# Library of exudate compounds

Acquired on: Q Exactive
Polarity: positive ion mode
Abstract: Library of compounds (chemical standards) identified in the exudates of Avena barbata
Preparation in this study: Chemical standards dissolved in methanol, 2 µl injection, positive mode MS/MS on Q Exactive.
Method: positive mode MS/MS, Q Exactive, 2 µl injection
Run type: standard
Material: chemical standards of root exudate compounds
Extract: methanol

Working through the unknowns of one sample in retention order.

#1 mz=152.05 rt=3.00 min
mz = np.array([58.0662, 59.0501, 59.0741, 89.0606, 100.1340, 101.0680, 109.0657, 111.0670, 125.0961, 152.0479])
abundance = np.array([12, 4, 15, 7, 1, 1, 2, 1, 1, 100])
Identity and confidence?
Low-mass fragments fit 89.0606 C4H9O2+.

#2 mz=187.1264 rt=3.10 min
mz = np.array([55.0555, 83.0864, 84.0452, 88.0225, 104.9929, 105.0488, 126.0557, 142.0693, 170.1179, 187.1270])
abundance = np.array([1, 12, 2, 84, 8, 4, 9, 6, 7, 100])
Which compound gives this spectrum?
Low-mass fragments fit 83.0864 C6H11+.

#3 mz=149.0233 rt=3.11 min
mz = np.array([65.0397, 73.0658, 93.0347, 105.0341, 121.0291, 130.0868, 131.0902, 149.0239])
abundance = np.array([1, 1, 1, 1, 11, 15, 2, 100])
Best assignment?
Unknown.

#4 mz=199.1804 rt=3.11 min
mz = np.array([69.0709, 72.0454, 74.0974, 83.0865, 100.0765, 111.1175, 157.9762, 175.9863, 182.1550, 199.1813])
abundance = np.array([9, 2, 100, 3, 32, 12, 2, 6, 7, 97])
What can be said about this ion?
Low-mass fragments fit 111.1175 C8H15+, 100.0765 C5H10NO+.

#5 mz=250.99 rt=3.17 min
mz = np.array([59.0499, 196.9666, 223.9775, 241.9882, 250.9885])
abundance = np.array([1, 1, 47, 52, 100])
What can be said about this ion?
Likely inorganic or metal-containing ion. Estimated probability 0.80.

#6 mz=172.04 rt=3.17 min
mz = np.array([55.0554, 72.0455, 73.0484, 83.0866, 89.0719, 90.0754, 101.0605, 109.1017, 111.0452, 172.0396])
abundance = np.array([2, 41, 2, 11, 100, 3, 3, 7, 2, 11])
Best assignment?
Unassigned.

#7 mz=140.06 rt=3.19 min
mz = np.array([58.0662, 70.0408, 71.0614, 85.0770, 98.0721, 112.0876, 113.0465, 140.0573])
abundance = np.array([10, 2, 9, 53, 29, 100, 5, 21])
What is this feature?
Unknown.

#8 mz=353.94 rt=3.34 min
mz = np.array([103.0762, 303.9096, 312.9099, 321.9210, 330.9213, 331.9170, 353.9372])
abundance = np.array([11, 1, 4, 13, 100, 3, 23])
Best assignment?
Likely inorganic or metal-containing ion. Estimated probability 0.80.
